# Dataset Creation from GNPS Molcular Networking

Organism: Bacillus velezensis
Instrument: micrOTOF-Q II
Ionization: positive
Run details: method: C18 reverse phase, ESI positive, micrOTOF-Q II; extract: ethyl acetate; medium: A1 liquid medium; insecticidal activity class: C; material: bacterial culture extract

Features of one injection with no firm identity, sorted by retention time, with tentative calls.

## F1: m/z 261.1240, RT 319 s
261.124 <0.17> "C14H17N2O3+ precursor"
197.126 <0.05>
136.075 <0.06> "C8H10NO+"
130.066 <0.05> "C9H8N+"
123.078 <0.26>
108.059 <0.06>
107.048 <1.00> "C7H7O+"
103.057 <0.05>
92.051 <0.05> "C6H6N+"
91.051 <0.17> "C2H7N2O2+"
Assignment: Likely cyclo(tyrosyl-prolyl), O=C1NC(Cc2ccc(O)cc2)C(=O)N2CCCC12 or a close isomer (C14H16N2O3, [M+H]+). Confidence 0.71.
Structure candidates for C14H16N2O3 [M+H]+, most likely first: cyclo(tyrosyl-prolyl), O=C1NC(Cc2ccc(O)cc2)C(=O)N2CCCC12, p=0.71; O=C1NC2CCCN(C2=O)C1Cc1ccc(O)cc1, p=0.04; something else, p=0.25

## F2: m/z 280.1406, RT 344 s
280.138 <0.42> "C12H18N5O3+ precursor"
164.094 <1.00>
149.072 <0.13>
123.067 <0.20>
122.059 <0.14> "C7H8NO+"
121.048 <0.64>
120.043 <0.48> "C7H6NO+"
119.036 <0.16> "C5H3N4+"
108.050 <0.12>
94.037 <0.10>
Assignment: Likely formula C12H17N5O3 ([M+H]+, ion C12H18N5O3+). Class: Purine nucleosides. Confidence 0.89.
Structure candidates for C12H17N5O3 [M+H]+, most likely first: CN(C)c1ncnc2c1ncn2C1CC(O)C(CO)O1, p=0.39; something else, p=0.61

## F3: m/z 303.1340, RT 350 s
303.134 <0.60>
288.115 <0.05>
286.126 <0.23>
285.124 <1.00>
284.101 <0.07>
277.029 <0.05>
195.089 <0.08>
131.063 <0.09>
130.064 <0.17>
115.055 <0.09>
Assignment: Candidate ion formulas, none certain: C16H19N2O4+ (score 0.85, explains 56%); C13H23N2O4S+ (score 0.09, explains 69%). Top candidate: [M+H]+ of C16H18N2O4. Under C16H19N2O4+: main product ions: 285.124 C16H17N2O3+, 130.064 C9H8N+, 115.055 C9H7+.

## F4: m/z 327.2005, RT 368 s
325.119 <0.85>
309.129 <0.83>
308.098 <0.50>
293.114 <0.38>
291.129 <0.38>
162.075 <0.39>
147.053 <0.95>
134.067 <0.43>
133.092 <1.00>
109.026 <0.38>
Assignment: Ion formula C14H31O8+; adduct and structure open. Another ion of the same compound would help confirm this. Some main peaks are unassigned, so the spectrum may be mixed.

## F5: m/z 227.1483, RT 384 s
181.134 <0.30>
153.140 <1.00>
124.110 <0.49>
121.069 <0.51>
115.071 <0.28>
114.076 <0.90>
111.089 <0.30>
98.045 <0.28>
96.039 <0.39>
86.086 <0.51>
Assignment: The ion at 114.076 would be the monomer if this is a proton-bound dimer. Fragments with one fitting formula: 153.140 C9H17N2+.

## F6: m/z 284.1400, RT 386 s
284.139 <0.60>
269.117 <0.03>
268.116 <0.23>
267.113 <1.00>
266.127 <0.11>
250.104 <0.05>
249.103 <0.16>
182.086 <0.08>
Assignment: Likely metal adduct ion. Confidence 0.69.

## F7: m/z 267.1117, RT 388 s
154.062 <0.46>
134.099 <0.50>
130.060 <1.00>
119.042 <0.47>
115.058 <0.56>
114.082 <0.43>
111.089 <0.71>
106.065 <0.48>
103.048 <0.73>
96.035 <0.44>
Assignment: Best ion formula, uncertain: C16H15N2O2+. Another ion of the same compound would help confirm this. Some main peaks are unassigned, so the spectrum may be mixed.

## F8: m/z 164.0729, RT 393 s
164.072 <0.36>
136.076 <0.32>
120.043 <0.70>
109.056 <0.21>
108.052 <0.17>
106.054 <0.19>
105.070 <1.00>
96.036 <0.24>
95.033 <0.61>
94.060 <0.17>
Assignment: Neutral losses: CO to 136.076.

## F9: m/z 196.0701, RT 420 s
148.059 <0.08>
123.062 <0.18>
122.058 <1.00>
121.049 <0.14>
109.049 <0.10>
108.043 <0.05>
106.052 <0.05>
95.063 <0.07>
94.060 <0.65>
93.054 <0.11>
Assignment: Fragments with one fitting formula: 93.054 C3H9O3+. Candidate ion formulas, none certain: C8H10N3O3+ (score 0.11, explains 67%).

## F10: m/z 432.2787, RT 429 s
432.277 <0.06> "C18H42NO10+ precursor"
417.255 <0.04>
416.257 <0.16>
415.252 <1.00> "C18H39O10+ (loss of NH3)"
371.228 <0.12> "C16H35O9+ from *OCCOCCOCCOCCOCCOCCOCCOCCO"
327.200 <0.08> "C14H31O8+ from *OCCOCCOCCOCCOCCOCCOCCO"
283.177 <0.05>
133.085 <0.20> "C6H13O3+ from *CCOCCOCCO"
Assignment: Likely Nonaethylene glycol, OCCOCCOCCOCCOCCOCCOCCOCCOCCO (C18H38O10, [M+NH4]+). Class: Organooxygen compounds. Confidence 0.86.
Structure candidates for C18H38O10 [M+NH4]+, most likely first: Nonaethylene glycol, OCCOCCOCCOCCOCCOCCOCCOCCOCCO, p=0.86; something else, p=0.14

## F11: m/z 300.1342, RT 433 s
300.130 <0.19>
298.123 <0.20>
284.113 <0.28>
283.107 <1.00> "C16H15N2O3+ (loss of NH3)"
282.119 <0.37> "C16H16N3O2+ (loss of H2O)"
261.121 <0.08> "C14H17N2O3+ (loss of C2HN)"
146.058 <0.07> "C9H8NO+"
132.048 <0.11>
130.064 <0.22> "C9H8N+"
120.080 <0.15> "C8H10N+"
Assignment: Likely formula C16H17N3O3 ([M+H]+, ion C16H18N3O3+). A better scan would help confirm this. Confidence 0.86.
Structure candidates for C16H17N3O3 [M+H]+, most likely first: O=C1C2CC3(O)c4ccccc4NC3N2C(=O)C2CCCN12, p=0.39; something else, p=0.61

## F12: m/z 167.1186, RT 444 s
149.105 <1.00> "C9H13N2+ (loss of H2O)"
137.106 <0.79> "C8H13N2+ (loss of CH2O)"
134.082 <0.51>
122.080 <0.31>
121.075 <0.96> "C7H9N2+ (loss of C2H6O)"
109.066 <0.52> "C7H9O+ (loss of C2H6N2)"
108.070 <0.35>
107.060 <0.47> "C6H7N2+ (loss of C3H8O)"
106.061 <0.35>
94.058 <0.39>
Assignment: Likely formula C9H14N2O ([M+H]+, ion C9H15N2O+). A better scan would help confirm this. Confidence 0.79.

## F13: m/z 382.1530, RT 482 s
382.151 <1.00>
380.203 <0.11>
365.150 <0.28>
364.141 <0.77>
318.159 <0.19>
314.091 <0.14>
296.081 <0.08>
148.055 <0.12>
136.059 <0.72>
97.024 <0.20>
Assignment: Neutral losses: H2O to 364.141, C5H8 to 314.091.

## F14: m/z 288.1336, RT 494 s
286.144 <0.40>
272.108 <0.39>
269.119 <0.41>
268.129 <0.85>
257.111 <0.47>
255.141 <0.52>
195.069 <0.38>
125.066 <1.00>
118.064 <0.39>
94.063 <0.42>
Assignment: Best ion formula, uncertain: C15H18N3O3+. A better scan would help confirm this. Some main peaks are unassigned, so the spectrum may be mixed.

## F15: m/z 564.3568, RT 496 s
564.354 <0.38> "C24H54NO13+ precursor"
549.337 <0.05>
548.330 <0.25>
547.329 <1.00> "C24H51O13+ (loss of NH3)"
503.307 <0.07> "C22H47O12+ from *OCCOCCOCCOCCOCCOCCOCCOCCOCCOCCOCCO"
459.284 <0.05>
415.244 <0.04>
353.211 <0.04>
309.187 <0.07> "C14H29O7+ from *CCOCCOCCOCCOCCOCCOCCO"
133.084 <0.10> "C6H13O3+ from *CCOCCOCCO"
Assignment: Likely dodecaethylene glycol, OCCOCCOCCOCCOCCOCCOCCOCCOCCOCCOCCOCCO (C24H50O13, [M+NH4]+). Class: Organooxygen compounds. Confidence 0.80.
Structure candidates for C24H50O13 [M+NH4]+, most likely first: dodecaethylene glycol, OCCOCCOCCOCCOCCOCCOCCOCCOCCOCCOCCOCCO, p=0.80; something else, p=0.20

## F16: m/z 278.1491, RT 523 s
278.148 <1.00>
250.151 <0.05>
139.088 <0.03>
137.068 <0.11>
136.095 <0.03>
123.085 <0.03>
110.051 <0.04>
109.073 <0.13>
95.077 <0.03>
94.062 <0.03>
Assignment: Neutral losses: CO to 250.151. Fragments with one fitting formula: 136.095 C5H14NO3+.

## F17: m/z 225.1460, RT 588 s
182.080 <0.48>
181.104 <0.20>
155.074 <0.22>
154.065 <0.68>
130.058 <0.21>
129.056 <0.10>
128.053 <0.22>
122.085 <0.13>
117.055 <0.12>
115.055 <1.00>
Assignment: Unknown.

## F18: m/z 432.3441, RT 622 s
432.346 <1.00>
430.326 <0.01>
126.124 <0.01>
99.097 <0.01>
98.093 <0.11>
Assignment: Best ion formula, uncertain: C27H46NO3+.

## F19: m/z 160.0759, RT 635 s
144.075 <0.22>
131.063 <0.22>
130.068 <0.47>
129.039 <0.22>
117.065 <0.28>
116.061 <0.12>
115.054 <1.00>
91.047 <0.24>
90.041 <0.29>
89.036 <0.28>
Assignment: Best ion formula, uncertain: C10H10NO+. Some main peaks are unassigned, so the spectrum may be mixed.

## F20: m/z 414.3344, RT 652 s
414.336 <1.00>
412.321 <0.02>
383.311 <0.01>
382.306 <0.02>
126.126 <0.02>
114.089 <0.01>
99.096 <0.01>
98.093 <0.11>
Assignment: Likely formula C27H43NO2 ([M+H]+, ion C27H44NO2+).

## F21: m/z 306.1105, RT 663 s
306.110 <1.00> "C19H16NO3+ precursor"
304.270 <0.02>
275.090 <0.03>
274.085 <0.19> "C18H12NO2+ (loss of CH4O)"
247.089 <0.01>
246.102 <0.01>
121.065 <0.01> "C8H9O+"
107.057 <0.01>
105.066 <0.01>
103.047 <0.01>
Assignment: Best ion formula, uncertain: C19H16NO3+. Confidence 0.51.

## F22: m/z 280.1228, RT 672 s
280.120 <0.20> "C12H18N5OS+ precursor"
263.113 <0.07>
262.112 <0.38> "C12H16N5S+ (loss of H2O)"
196.069 <0.25>
164.015 <0.11> "C8H6NOS+"
149.063 <0.09>
148.061 <0.75> "C6H6N5+"
123.064 <0.25>
122.055 <0.19>
121.048 <1.00> "C5H5N4+"
Assignment: Likely formula C12H17N5OS ([M+H]+, ion C12H18N5OS+). Confidence 0.76.
Structure candidates for C12H17N5OS [M+H]+, most likely first: CSc1nc(NCC=C(C)CO)c2c(ncn2C)n1, p=0.13; something else, p=0.87

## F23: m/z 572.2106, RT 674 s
572.209 <0.59> "C29H34NO11+ precursor"
380.080 <0.25>
379.079 <1.00> "C21H15O7+"
347.048 <0.32>
335.089 <0.63> "C20H15O5+"
322.093 <0.10> "C15H16NO7+"
321.062 <0.32>
320.069 <0.83>
307.095 <0.11> "C19H15O4+"
132.103 <0.09>
Assignment: Best ion formula, uncertain: C29H34NO11+. Confidence 0.58.
Structure candidates for C29H33NO11 [M+H]+, most likely first: 15-Demethoxy-epsilon-rhodomycin, CCC1(O)CC(OC2CC(N(C)C)C(O)C(C)O2)c2c(O)c3c(c(O)c2C1C(=O)O)C(=O)c1cccc(O)c1C3=O, p=0.21; COc1cccc2c1C(=O)c1c(O)c3c(c(O)c1C2=O)CC(O)(C(=O)CO)CC3OC1CC(N(C)C)C(O)C(C)O1, p=0.07; CCC1(O)CC(OC2CC(N(C)C)C(O)C(C)O2)c2cc3c(c(O)c2C1C(=O)O)C(=O)c1c(O)ccc(O)c1C3=O, p=0.05; something else, p=0.67

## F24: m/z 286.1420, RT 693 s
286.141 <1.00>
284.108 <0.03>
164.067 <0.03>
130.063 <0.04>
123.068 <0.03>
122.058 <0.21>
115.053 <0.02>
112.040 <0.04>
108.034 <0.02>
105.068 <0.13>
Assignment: Fragments with one fitting formula: 112.040 C5H6NO2+. Candidate ion formulas, none certain: C12H20N3O5+ (score 0.17, explains 72%).

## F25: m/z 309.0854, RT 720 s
309.086 <1.00> "C17H13N2O4+ precursor"
292.080 <0.05>
291.081 <0.12>
283.088 <0.03>
282.095 <0.09>
281.091 <0.71> "C16H13N2O3+ (loss of CO)"
264.083 <0.17>
263.081 <1.00> "C16H11N2O2+ (loss of CH2O2)"
Assignment: Likely Flazin, O=C(O)c1cc2c([nH]c3ccccc32)c(-c2ccc(CO)o2)n1 (C17H12N2O4, [M+H]+). Confidence 0.75.
Structure candidates for C17H12N2O4 [M+H]+, most likely first: Flazin, O=C(O)c1cc2c([nH]c3ccccc32)c(-c2ccc(CO)o2)n1, p=0.75; something else, p=0.25

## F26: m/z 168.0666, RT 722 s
168.069 <0.33>
151.055 <0.10>
150.054 <0.69> "C8H8NO2+ (loss of H2O)"
127.053 <0.11>
126.055 <0.79> "C6H8NO2+ (loss of C2H2O)"
122.057 <1.00>
120.043 <0.13> "C7H6NO+ (loss of CH4O2)"
96.043 <0.49> "C5H6NO+ (loss of C3H4O2)"
94.062 <0.34>
93.053 <0.12>
Assignment: Best ion formula, uncertain: C8H10NO3+. Confidence 0.53.

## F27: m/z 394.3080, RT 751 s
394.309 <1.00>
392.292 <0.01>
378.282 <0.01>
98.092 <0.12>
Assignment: Ion formula C27H40NO+; adduct and structure open.

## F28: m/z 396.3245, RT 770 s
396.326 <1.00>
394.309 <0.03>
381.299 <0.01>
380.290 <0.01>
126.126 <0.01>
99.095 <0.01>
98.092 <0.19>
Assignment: Ion formula C27H42NO+; adduct and structure open.

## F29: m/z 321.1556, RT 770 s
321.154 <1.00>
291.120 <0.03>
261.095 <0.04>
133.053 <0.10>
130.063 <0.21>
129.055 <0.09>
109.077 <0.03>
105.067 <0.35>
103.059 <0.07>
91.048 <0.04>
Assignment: Fragments with one fitting formula: 109.077 C6H9N2+. Candidate ion formulas, none certain: C15H21N4O4+ (score 0.11, explains 72%).

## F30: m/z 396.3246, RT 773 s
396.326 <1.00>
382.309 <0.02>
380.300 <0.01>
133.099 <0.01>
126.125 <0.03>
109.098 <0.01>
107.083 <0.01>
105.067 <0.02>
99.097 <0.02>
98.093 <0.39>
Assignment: Ion formula C27H42NO+; adduct and structure open.

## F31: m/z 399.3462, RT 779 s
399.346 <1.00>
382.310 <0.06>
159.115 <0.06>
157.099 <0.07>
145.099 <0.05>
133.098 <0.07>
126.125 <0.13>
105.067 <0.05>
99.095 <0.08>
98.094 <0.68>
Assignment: Fragments with one fitting formula: 126.125 C8H16N+, 98.094 C6H12N+.

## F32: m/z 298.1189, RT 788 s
298.118 <0.59> "C16H16N3O3+ precursor"
285.110 <0.14>
284.101 <1.00> "C15H14N3O3+ (loss of CH2)"
280.096 <0.06>
267.093 <0.14>
266.090 <0.60> "C15H12N3O2+ (loss of CH4O)"
256.108 <0.42> "C14H14N3O2+ (loss of C2H2O)"
169.085 <0.08>
156.069 <0.14>
115.060 <0.06>
Assignment: Best ion formula, uncertain: C16H16N3O3+. Confidence 0.59.

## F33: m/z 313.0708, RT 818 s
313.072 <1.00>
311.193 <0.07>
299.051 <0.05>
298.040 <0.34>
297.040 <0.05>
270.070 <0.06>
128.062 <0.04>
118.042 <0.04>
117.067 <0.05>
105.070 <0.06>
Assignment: Ion formula C17H13O6+; adduct and structure open.

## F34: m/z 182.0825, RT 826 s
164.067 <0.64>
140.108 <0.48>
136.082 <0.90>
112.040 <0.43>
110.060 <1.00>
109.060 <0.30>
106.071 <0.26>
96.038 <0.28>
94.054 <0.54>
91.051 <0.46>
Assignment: Likely formula C9H11NO3 ([M+H]+, ion C9H12NO3+). Some main peaks are unassigned, so the spectrum may be mixed.
